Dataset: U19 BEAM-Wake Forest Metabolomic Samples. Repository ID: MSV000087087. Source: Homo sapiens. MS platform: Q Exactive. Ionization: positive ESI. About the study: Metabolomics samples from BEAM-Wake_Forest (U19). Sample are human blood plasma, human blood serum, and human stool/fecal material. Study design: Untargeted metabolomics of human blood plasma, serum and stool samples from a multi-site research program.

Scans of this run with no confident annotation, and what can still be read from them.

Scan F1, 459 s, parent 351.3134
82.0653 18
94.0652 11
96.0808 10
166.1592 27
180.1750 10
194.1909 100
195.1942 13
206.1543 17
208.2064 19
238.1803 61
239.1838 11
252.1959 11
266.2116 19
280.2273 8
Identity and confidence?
Small ions: 166.1592 C11H20N+, 96.0808 C6H10N+, 94.0652 C6H8N+, 82.0653 C5H8N+.

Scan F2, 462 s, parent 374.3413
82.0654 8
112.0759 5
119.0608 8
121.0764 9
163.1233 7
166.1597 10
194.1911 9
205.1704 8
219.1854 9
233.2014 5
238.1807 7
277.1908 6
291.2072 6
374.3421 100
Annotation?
Ion formula C25H44NO+; adduct and structure open. A better scan would help confirm this.

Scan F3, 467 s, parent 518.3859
81.0699 6 [C6H9+]
95.0856 15 [C7H11+]
105.0337 37 [C7H5O+]
116.0852 6
163.0754 100 [C10H11O2+]
233.1149 48
234.1180 7
274.8745 6
282.6900 6
321.2791 56 [C21H37O2+]
322.2821 12
324.0654 6
333.6626 7
340.3678 5
Annotation?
Tentative composition C31H52NO5+. (p = 0.68)

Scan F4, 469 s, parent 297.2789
57.0704 78 [C4H9+]
69.0702 100 [C5H9+]
71.0859 58 [C5H11+]
81.0701 85 [C6H9+]
83.0857 89 [C6H11+]
95.0856 88 [C7H11+]
97.1013 82 [C7H13+]
107.0857 49 [C8H11+]
109.1013 55 [C8H13+]
121.1014 80 [C9H13+]
135.1172 90 [C10H15+]
149.1327 58 [C11H17+]
247.2422 77 [C18H31+]
265.2528 53 [C18H33O+]
What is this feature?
A weak lead: FA 18:1 methyl ester, C19H36O2, [M+H]+. (p = 0.65)

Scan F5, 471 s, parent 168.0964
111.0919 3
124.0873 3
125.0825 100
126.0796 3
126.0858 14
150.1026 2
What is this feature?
C7H11N4O+; most likely C7H10N4O as [M+H]+. No structure assigned. Class: Organonitrogen compounds. The selected precursor is its M+1 isotope peak. (p = 0.89)

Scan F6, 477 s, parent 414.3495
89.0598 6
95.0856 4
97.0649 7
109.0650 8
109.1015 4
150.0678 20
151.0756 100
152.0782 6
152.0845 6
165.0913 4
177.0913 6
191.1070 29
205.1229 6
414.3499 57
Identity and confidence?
Small ions: 151.0756 C9H11O2+, 109.0650 C7H9O+, 97.0649 C6H9O+, 89.0598 C4H9O2+. Candidate ion formulas, none certain: C24H49NO2P+, score 0.15.

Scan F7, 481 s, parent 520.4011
55.0548 2
69.0703 4
81.0701 6 [C6H9+]
83.0857 6 [C6H11+]
95.0855 2
97.1013 5 [C7H13+]
105.0337 36 [C7H5O+]
109.1015 4
121.1015 2
163.0754 100 [C10H11O2+]
164.0789 9
273.9937 2
323.2946 53 [C21H39O2+]
324.2981 11
Identity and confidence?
C31H54NO5+; most likely C31H50O5 as [M+NH4]+. No structure assigned. (p = 0.76).
Possible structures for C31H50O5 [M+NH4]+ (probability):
- CCCCCCCCC=CCCCCCCCC(=O)OCC(C)OCC(C)OC(=O)c1ccccc1 (in silico) (9%)
- CCCCCCCCC=CCCCCCCCC(=O)OC(C)COC(C)COC(=O)c1ccccc1 (in silico) (6%)
- something else (85%)

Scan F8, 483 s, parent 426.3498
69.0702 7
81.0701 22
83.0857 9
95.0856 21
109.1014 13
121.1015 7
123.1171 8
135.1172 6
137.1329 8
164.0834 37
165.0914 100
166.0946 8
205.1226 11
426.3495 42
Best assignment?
Small ions: 165.0914 C10H13O2+, 137.1329 C10H17+, 135.1172 C10H15+, 123.1171 C9H15+, 121.1015 C9H13+, 109.1014 C8H13+, 95.0856 C7H11+, 83.0857 C6H11+, 81.0701 C6H9+, 69.0702 C5H9+. Candidate ion formulas, none certain: C25H49NO2P+, score 0.10.

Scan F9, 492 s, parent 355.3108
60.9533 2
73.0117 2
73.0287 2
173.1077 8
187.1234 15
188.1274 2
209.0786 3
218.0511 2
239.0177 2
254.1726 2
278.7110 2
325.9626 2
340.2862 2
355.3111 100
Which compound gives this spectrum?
Tentative composition C24H39N2+.

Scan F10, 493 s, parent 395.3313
55.0548 2 [C4H7+]
57.0704 5 [C4H9+]
67.0546 2 [C5H7+]
69.0703 28 [C5H9+]
81.0701 21 [C6H9+]
83.0857 8 [C6H11+]
95.0858 2 [C7H11+]
107.0493 5 [C7H7O+]
107.0858 2 [C8H11+]
125.1326 2 [C9H17+]
135.1172 2 [C10H15+]
147.1171 2 [C11H15+]
157.1013 3 [C12H13+]
395.3312 100 [precursor]
What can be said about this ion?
Tentative composition C28H43O+. (p = 0.60).
Possible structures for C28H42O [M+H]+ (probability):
- CC(C)C(C)C=CC(C)C1CCC2C3C=CC4=CC(=O)CCC4(C)C3CCC12C (13%)
- CC(C)C(C)C=CC(C)C1CCC2C3C(=O)C=C4C=CCCC4(C)C3CCC12C (in silico) (9%)
- something else (78%)

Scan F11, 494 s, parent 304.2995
57.0704 4 [C4H9+]
71.0858 2 [C5H11+]
80.0497 23 [C5H6N+]
81.0529 1
85.1014 1 [C6H13+]
90.9766 3
91.0543 2 [C7H7+]
91.8886 2
124.0876 1
140.0822 1
172.8509 1
182.0930 1
291.3593 1
304.3000 100 [precursor]
Best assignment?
Likely Cetylpyridinium, CCCCCCCCCCCCCCCC[n+]1ccccc1 or a close isomer (C21H38N, [M]+). Class: Pyridines and derivatives. (p = 0.82).
Possible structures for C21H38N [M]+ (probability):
- Cetylpyridinium, CCCCCCCCCCCCCCCC[n+]1ccccc1 (45%)
- something else (55%)

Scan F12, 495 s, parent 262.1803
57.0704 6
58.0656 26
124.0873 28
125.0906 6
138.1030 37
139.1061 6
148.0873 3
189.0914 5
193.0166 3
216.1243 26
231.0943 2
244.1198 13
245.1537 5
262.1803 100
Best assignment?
Ion formula C16H24NO2+; adduct and structure open. A better scan would help confirm this.

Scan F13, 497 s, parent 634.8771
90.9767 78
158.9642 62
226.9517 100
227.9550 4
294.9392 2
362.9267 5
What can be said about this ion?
Reads as inorganic or metal-containing ion. (p = 0.80)

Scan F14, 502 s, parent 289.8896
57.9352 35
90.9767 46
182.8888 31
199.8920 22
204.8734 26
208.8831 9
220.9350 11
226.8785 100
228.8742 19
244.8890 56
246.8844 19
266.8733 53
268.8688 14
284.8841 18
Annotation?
Reads as inorganic or metal-containing ion. (p = 0.80)

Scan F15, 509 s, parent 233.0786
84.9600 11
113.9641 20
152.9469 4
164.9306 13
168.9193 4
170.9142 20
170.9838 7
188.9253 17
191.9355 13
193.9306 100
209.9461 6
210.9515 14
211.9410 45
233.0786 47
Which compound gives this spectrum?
Reads as inorganic or metal-containing ion. (p = 0.80)

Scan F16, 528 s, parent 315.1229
57.0705 14 [C4H9+]
67.0547 6 [C5H7+]
71.0859 9 [C5H11+]
81.0702 8 [C6H9+]
83.0858 11 [C6H11+]
95.0857 7 [C7H11+]
97.1015 7 [C7H13+]
105.0338 21 [C7H5O+]
133.1018 7 [C10H13+]
141.1281 9
149.0600 100 [C9H9O2+]
150.0634 8
245.2265 7
299.2576 16
Identity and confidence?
C18H19O5+; most likely C18H18O5 as [M+H]+. No structure assigned. (p = 0.84).
Possible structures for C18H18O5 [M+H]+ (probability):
- Diethylene glycol dibenzoate, O=C(OCCOCCOC(=O)c1ccccc1)c1ccccc1 (43%)
- something else (57%)

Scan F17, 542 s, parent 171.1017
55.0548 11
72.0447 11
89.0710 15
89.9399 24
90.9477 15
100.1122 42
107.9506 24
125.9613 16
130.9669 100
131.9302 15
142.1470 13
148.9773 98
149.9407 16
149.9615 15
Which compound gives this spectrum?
C9H15O3+; most likely C9H14O3 as [M+H]+. No structure assigned. Some main peaks are unassigned, so the spectrum may be mixed.

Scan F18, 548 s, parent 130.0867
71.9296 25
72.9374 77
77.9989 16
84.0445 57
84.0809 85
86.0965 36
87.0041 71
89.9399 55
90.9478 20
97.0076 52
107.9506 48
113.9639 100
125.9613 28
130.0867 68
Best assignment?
C6H12NO2+; most likely C6H11NO2 as [M+H]+. No structure assigned. Some main peaks are unassigned, so the spectrum may be mixed.

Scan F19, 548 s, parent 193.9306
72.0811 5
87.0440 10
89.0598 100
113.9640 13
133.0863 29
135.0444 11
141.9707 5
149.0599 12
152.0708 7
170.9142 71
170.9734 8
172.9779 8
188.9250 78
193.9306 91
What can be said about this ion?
Precursor loses HPO3 to 113.9640.

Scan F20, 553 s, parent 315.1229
57.0704 4 [C4H9+]
67.0547 4
81.0700 7 [C6H9+]
83.0857 6 [C6H11+]
95.0856 7 [C7H11+]
97.1013 7 [C7H13+]
105.0337 16 [C7H5O+ benzoyl]
135.1172 4 [C10H15+]
141.1279 4
149.0600 100 [C9H9O2+ (*CCOC(=O)c1ccccc1)]
150.0635 12
245.2266 5
263.2372 7
299.2583 14
What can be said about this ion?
Likely Diethylene glycol dibenzoate, O=C(OCCOCCOC(=O)c1ccccc1)c1ccccc1 (C18H18O5, [M+H]+). (p = 0.79).
Possible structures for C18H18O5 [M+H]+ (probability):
- Diethylene glycol dibenzoate, O=C(OCCOCCOC(=O)c1ccccc1)c1ccccc1 (79%)
- something else (21%)

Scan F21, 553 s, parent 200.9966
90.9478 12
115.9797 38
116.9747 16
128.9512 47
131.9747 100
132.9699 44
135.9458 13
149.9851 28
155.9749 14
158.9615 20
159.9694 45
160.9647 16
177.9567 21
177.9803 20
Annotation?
Reads as inorganic or metal-containing ion. (p = 0.80)

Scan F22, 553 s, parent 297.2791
57.0704 73 [C4H9+]
69.0703 100 [C5H9+]
71.0859 53 [C5H11+]
81.0701 77 [C6H9+]
83.0857 90 [C6H11+]
95.0856 74 [C7H11+]
97.1013 87 [C7H13+]
107.0857 50 [C8H11+]
109.1014 39 [C8H13+]
121.1015 73 [C9H13+]
135.1172 87 [C10H15+]
149.1328 48 [C11H17+]
247.2423 73 [C18H31+]
265.2527 47 [C18H33O+]
What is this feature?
A weak lead: FA 18:1 methyl ester, C19H36O2, [M+H]+. (p = 0.65)

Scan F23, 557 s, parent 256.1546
57.0704 12 [C4H9+]
69.0702 4 [C5H9+]
71.0859 6 [C5H11+]
81.0701 5 [C6H9+]
85.1013 3
89.0598 37 [C4H9O2+]
95.0854 3
133.0863 18 [C6H13O3+]
167.0858 100 [C13H11+]
168.0891 21
176.9336 3
232.9234 6
239.1495 11
250.9336 4
Identity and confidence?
Tentative composition C13H22NO4+. This spectrum alone may not be enough to confirm it. (p = 0.82)

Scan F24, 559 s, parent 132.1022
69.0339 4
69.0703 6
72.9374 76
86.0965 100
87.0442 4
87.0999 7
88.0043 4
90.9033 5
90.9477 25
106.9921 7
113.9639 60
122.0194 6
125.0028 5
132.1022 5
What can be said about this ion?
C6H14NO2+; most likely C6H13NO2 as [M+H]+. No structure assigned. Some main peaks are unassigned, so the spectrum may be mixed.

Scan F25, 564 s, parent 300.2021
55.0548 12 [C4H7+]
57.0704 30 [C4H9+]
69.0703 24 [C5H9+]
71.0858 27 [C5H11+]
81.0701 21 [C6H9+]
83.0857 27 [C6H11+]
89.0598 100 [C4H9O2+]
97.1013 25 [C7H13+]
107.0858 13 [C8H11+]
123.1172 12 [C9H15+]
133.0864 44 [C6H13O3+]
133.1017 14 [C10H13+]
141.1278 14 [C9H17O+]
283.1746 33
Which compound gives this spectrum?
Tentative composition C12H30NO7+. (p = 0.68).
Possible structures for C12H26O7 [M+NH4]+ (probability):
- Hexaethylene glycol, OCCOCCOCCOCCOCCOCCO (30%)
- something else (70%)

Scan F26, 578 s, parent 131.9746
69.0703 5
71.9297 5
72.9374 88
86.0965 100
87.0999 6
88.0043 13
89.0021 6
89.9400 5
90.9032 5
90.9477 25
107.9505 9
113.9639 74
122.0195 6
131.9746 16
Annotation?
Reads as iron adduct ion (FeC2H6NO2+). (p = 0.97)

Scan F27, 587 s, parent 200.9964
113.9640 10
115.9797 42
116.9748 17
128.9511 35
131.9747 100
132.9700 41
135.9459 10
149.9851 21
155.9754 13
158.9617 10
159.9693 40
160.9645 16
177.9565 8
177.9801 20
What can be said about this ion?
Reads as inorganic or metal-containing ion. (p = 0.80)

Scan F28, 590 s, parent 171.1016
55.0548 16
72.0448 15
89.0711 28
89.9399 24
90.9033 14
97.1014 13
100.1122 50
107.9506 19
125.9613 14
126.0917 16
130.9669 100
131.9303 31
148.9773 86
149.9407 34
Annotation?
Ion formula C9H15O3+; adduct and structure open. A better scan would help confirm this. Some main peaks are unassigned, so the spectrum may be mixed.

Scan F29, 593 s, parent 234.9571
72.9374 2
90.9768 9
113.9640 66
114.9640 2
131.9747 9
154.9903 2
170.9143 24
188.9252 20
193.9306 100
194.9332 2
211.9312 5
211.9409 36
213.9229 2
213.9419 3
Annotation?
Reads as inorganic or metal-containing ion. (p = 0.80)
